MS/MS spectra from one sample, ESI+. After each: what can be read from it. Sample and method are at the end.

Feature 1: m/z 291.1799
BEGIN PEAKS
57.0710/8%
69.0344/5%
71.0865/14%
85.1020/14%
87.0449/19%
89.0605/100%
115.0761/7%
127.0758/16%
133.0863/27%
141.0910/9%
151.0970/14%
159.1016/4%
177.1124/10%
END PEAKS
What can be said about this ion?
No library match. No confident formula. Small ions: 89.0605 C4H9O2+, 87.0449 C4H7O2+, 85.1020 C6H13+, 71.0865 C5H11+, 57.0710 C4H9+. Often a marker: 89.0605 (polyethylene glycol unit); isomers are possible. It comes off at 126 s.

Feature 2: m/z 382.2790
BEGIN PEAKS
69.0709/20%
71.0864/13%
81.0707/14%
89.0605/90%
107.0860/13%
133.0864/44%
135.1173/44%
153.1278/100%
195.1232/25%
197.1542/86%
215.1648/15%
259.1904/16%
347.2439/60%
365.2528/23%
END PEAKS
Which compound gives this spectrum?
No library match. No confident formula. Small ions: 135.1173 C10H15+, 107.0860 C8H11+, 89.0605 C4H9O2+, 81.0707 C6H9+, 71.0864 C5H11+, 69.0709 C5H9+. Often a marker: 89.0605 (polyethylene glycol unit); isomers are possible. It comes off at 84 s.

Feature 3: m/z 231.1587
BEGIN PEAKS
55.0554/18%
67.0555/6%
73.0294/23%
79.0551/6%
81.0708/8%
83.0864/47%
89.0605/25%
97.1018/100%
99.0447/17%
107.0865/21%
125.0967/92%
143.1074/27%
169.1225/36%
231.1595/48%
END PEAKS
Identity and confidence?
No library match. No confident formula. Small ions: 97.1018 C7H13+, 89.0605 C4H9O2+, 83.0864 C6H11+, 81.0708 C6H9+, 73.0294 C3H5O2+, 67.0555 C5H7+, 55.0554 C4H7+. Often a marker: 89.0605 (polyethylene glycol unit); isomers are possible. It comes off at 126 s.

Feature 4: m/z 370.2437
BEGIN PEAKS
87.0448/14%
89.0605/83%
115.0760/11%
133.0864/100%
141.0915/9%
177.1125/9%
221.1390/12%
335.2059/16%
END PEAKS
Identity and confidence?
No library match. No confident formula. Small ions: 89.0605 C4H9O2+, 87.0448 C4H7O2+. Often a marker: 89.0605 (polyethylene glycol unit); isomers are possible. It comes off at 125 s.

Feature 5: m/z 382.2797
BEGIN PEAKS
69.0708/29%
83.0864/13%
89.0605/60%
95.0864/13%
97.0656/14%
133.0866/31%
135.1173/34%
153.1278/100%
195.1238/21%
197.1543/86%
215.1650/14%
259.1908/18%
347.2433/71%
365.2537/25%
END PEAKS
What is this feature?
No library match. No confident formula. Small ions: 135.1173 C10H15+, 97.0656 C6H9O+, 95.0864 C7H11+, 89.0605 C4H9O2+, 83.0864 C6H11+, 69.0708 C5H9+. Often a marker: 89.0605 (polyethylene glycol unit); isomers are possible. It comes off at 110 s.

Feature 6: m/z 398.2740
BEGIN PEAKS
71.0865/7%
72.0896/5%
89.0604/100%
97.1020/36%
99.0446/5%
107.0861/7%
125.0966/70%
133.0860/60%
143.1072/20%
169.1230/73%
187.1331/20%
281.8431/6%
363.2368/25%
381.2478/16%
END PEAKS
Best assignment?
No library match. No confident formula. Small ions: 107.0861 C8H11+, 97.1020 C7H13+, 89.0604 C4H9O2+, 71.0865 C5H11+. Often a marker: 89.0604 (polyethylene glycol unit); isomers are possible. It comes off at 120 s.

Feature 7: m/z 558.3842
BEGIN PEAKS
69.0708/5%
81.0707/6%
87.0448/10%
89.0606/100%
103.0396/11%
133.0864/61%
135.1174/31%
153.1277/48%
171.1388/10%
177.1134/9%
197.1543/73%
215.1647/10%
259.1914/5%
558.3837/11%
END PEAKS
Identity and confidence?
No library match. No confident formula. Small ions: 135.1174 C10H15+, 103.0396 C4H7O3+, 89.0606 C4H9O2+, 87.0448 C4H7O2+, 81.0707 C6H9+, 69.0708 C5H9+. Often a marker: 89.0606 (polyethylene glycol unit); isomers are possible. It comes off at 117 s.

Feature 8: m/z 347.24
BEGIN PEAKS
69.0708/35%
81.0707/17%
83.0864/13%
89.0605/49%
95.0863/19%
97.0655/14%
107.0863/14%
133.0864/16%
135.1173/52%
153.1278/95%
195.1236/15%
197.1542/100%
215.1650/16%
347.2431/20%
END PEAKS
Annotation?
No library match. No confident formula. Small ions: 135.1173 C10H15+, 107.0863 C8H11+, 95.0863 C7H11+, 89.0605 C4H9O2+, 83.0864 C6H11+, 81.0707 C6H9+, 69.0708 C5H9+. Often a marker: 89.0605 (polyethylene glycol unit); isomers are possible. It comes off at 113 s.

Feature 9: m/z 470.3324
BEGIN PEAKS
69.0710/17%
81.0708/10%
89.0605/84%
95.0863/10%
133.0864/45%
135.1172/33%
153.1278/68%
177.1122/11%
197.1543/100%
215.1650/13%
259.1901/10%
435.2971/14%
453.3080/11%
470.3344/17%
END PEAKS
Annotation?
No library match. No confident formula. Small ions: 135.1172 C10H15+, 95.0863 C7H11+, 89.0605 C4H9O2+, 81.0708 C6H9+, 69.0710 C5H9+. Often a marker: 89.0605 (polyethylene glycol unit); isomers are possible. It comes off at 111 s.

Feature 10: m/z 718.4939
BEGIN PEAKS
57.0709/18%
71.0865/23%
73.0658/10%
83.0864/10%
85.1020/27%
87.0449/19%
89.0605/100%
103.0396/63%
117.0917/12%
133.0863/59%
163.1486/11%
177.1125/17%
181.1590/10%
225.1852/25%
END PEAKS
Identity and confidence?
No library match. No confident formula. Small ions: 163.1486 C12H19+, 103.0396 C4H7O3+, 89.0605 C4H9O2+, 87.0449 C4H7O2+, 85.1020 C6H13+, 83.0864 C6H11+, 73.0658 C4H9O+, 71.0865 C5H11+, 57.0709 C4H9+. Often a marker: 89.0605 (polyethylene glycol unit); isomers are possible. It comes off at 83 s.

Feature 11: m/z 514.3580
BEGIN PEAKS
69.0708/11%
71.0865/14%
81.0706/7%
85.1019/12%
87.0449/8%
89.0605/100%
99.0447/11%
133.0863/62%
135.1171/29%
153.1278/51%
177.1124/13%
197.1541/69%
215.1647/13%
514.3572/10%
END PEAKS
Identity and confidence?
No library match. No confident formula. Small ions: 135.1171 C10H15+, 89.0605 C4H9O2+, 87.0449 C4H7O2+, 85.1019 C6H13+, 81.0706 C6H9+, 71.0865 C5H11+, 69.0708 C5H9+. Often a marker: 89.0605 (polyethylene glycol unit); isomers are possible. It comes off at 84 s.

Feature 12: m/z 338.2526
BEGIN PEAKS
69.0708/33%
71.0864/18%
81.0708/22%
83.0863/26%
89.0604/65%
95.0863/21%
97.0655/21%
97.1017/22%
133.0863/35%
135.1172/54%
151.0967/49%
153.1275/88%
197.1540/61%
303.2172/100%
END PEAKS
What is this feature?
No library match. No confident formula. Small ions: 135.1172 C10H15+, 97.1017 C7H13+, 95.0863 C7H11+, 89.0604 C4H9O2+, 83.0863 C6H11+, 81.0708 C6H9+, 71.0864 C5H11+, 69.0708 C5H9+. Often a marker: 89.0604 (polyethylene glycol unit); isomers are possible. It comes off at 87 s.

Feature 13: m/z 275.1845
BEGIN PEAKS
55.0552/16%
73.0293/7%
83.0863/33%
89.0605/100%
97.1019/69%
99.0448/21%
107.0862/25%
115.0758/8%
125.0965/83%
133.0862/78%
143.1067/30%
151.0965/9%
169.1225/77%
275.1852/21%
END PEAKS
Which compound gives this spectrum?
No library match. No confident formula. Small ions: 107.0862 C8H11+, 97.1019 C7H13+, 89.0605 C4H9O2+, 83.0863 C6H11+, 73.0293 C3H5O2+, 55.0552 C4H7+. Often a marker: 89.0605 (polyethylene glycol unit); isomers are possible. It comes off at 123 s.

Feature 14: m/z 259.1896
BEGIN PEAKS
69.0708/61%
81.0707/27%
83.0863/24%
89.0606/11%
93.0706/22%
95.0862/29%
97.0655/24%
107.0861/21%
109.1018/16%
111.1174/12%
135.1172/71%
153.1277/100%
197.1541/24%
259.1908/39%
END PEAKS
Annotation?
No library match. No confident formula. Small ions: 111.1174 C8H15+, 109.1018 C8H13+, 95.0862 C7H11+, 89.0606 C4H9O2+, 83.0863 C6H11+, 81.0707 C6H9+, 69.0708 C5H9+. It comes off at 87 s.

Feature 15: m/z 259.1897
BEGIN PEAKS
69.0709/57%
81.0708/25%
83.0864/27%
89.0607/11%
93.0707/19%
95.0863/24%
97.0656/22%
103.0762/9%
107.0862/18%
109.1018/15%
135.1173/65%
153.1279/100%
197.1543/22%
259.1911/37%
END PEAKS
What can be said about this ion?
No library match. No confident formula. Small ions: 109.1018 C8H13+, 103.0762 C5H11O2+, 97.0656 C6H9O+, 95.0863 C7H11+, 89.0607 C4H9O2+, 83.0864 C6H11+, 81.0708 C6H9+, 69.0709 C5H9+. It comes off at 116 s.

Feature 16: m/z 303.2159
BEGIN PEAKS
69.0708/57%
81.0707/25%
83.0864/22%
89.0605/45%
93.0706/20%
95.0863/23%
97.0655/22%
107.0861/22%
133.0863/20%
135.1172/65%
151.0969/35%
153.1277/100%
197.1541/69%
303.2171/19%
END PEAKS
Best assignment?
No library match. No confident formula. Small ions: 135.1172 C10H15+, 107.0861 C8H11+, 95.0863 C7H11+, 93.0706 C7H9+, 89.0605 C4H9O2+, 83.0864 C6H11+, 81.0707 C6H9+, 69.0708 C5H9+. Often a marker: 89.0605 (polyethylene glycol unit); isomers are possible. It comes off at 85 s.

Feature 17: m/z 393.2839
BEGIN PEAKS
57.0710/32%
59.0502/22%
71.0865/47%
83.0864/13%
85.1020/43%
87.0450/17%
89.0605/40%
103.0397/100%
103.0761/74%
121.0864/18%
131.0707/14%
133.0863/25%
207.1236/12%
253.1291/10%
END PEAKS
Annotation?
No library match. No confident formula. Small ions: 121.0864 C5H13O3+, 103.0397 C4H7O3+, 89.0605 C4H9O2+, 87.0450 C4H7O2+, 85.1020 C6H13+, 83.0864 C6H11+, 71.0865 C5H11+, 59.0502 C3H7O+, 57.0710 C4H9+. Often a marker: 89.0605 (polyethylene glycol unit); isomers are possible. It comes off at 118 s.

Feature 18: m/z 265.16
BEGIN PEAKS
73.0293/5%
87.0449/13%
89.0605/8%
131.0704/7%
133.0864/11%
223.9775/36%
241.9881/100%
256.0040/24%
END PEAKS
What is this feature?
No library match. No confident formula. Small ions: 89.0605 C4H9O2+, 87.0449 C4H7O2+, 73.0293 C3H5O2+. It comes off at 132 s.

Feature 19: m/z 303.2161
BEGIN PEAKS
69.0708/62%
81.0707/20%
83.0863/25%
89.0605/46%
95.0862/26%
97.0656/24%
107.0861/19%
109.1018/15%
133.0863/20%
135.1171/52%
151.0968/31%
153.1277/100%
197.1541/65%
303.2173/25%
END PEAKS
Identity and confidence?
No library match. No confident formula. Small ions: 135.1171 C10H15+, 109.1018 C8H13+, 107.0861 C8H11+, 97.0656 C6H9O+, 95.0862 C7H11+, 89.0605 C4H9O2+, 83.0863 C6H11+, 81.0707 C6H9+, 69.0708 C5H9+. Often a marker: 89.0605 (polyethylene glycol unit); isomers are possible. It comes off at 113 s.

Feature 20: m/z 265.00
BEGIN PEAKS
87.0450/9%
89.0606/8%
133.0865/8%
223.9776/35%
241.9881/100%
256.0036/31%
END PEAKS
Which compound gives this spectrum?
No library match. No confident formula. It comes off at 134 s.

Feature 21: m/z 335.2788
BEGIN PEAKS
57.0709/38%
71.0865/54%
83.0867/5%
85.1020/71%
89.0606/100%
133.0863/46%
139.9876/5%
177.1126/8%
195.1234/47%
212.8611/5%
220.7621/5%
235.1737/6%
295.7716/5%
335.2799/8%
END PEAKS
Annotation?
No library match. No confident formula. Small ions: 89.0606 C4H9O2+, 85.1020 C6H13+, 83.0867 C6H11+, 71.0865 C5H11+, 57.0709 C4H9+. Often a marker: 89.0606 (polyethylene glycol unit); isomers are possible. It comes off at 142 s.

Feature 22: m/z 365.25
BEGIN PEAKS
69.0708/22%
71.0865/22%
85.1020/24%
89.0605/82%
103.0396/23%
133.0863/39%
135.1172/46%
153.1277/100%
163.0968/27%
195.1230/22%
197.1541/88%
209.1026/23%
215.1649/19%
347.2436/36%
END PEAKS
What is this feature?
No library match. No confident formula. Small ions: 135.1172 C10H15+, 103.0396 C4H7O3+, 89.0605 C4H9O2+, 85.1020 C6H13+, 71.0865 C5H11+, 69.0708 C5H9+. Often a marker: 89.0605 (polyethylene glycol unit); isomers are possible. It comes off at 85 s.

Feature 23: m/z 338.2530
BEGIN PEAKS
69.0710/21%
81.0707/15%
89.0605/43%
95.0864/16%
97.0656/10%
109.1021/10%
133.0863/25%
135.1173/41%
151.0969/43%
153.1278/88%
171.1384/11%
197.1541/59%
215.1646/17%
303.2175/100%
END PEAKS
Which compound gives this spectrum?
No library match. No confident formula. Small ions: 135.1173 C10H15+, 109.1021 C8H13+, 97.0656 C6H9O+, 95.0864 C7H11+, 89.0605 C4H9O2+, 81.0707 C6H9+, 69.0710 C5H9+. Often a marker: 89.0605 (polyethylene glycol unit); isomers are possible. It comes off at 115 s.

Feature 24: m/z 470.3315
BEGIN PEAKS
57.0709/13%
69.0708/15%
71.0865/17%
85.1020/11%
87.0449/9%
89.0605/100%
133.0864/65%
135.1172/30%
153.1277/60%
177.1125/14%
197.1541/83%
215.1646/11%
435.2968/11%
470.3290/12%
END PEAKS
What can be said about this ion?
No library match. No confident formula. Small ions: 135.1172 C10H15+, 89.0605 C4H9O2+, 87.0449 C4H7O2+, 85.1020 C6H13+, 71.0865 C5H11+, 69.0708 C5H9+, 57.0709 C4H9+. Often a marker: 89.0605 (polyethylene glycol unit); isomers are possible. It comes off at 84 s.

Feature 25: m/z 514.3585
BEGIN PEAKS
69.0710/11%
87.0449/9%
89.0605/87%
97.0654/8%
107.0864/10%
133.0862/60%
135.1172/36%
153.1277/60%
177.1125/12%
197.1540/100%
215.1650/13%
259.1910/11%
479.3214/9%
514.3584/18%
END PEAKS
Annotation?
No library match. No confident formula. Small ions: 135.1172 C10H15+, 107.0864 C8H11+, 89.0605 C4H9O2+, 87.0449 C4H7O2+, 69.0710 C5H9+. Often a marker: 89.0605 (polyethylene glycol unit); isomers are possible. It comes off at 112 s.

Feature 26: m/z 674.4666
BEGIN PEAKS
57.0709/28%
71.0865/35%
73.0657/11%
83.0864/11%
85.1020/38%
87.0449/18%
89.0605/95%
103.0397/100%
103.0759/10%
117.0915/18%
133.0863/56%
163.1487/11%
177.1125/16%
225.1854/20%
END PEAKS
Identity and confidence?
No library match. No confident formula. Small ions: 163.1487 C12H19+, 103.0397 C4H7O3+, 89.0605 C4H9O2+, 87.0449 C4H7O2+, 85.1020 C6H13+, 83.0864 C6H11+, 73.0657 C4H9O+, 71.0865 C5H11+, 57.0709 C4H9+. Often a marker: 89.0605 (polyethylene glycol unit); isomers are possible. It comes off at 82 s.

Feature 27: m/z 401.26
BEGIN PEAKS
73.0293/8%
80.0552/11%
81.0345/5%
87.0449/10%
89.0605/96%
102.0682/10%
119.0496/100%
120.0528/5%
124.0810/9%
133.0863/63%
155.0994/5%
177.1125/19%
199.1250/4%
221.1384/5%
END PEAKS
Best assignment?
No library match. No confident formula. Small ions: 89.0605 C4H9O2+, 87.0449 C4H7O2+, 81.0345 C5H5O+, 73.0293 C3H5O2+. Often a marker: 89.0605 (polyethylene glycol unit); isomers are possible. It comes off at 88 s.

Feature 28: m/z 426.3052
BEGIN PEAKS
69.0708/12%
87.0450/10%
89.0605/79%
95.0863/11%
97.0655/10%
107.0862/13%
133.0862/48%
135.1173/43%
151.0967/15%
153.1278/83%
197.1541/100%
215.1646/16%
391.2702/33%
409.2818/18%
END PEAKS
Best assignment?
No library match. No confident formula. Small ions: 135.1173 C10H15+, 107.0862 C8H11+, 95.0863 C7H11+, 89.0605 C4H9O2+, 87.0450 C4H7O2+, 69.0708 C5H9+. Often a marker: 89.0605 (polyethylene glycol unit); isomers are possible. It comes off at 121 s.

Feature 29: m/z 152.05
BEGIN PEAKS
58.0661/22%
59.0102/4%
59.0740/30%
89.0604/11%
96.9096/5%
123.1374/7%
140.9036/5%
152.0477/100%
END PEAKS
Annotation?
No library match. No confident formula. Small ions: 89.0604 C4H9O2+, 58.0661 C3H8N+. Often a marker: 89.0604 (polyethylene glycol unit); isomers are possible. It comes off at 63 s.

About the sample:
Species: Geodermatophilaceae_bacterium
Mass spectrometer: Q Exactive
Preparation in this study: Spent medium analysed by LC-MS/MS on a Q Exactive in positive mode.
Sample metadata: strain: URHB0062; method: Q Exactive, positive mode, LC-MS/MS; treatment: bacterial isolate incubation in plant exudates; material: spent medium
Title: Avena isolates exudates uptake
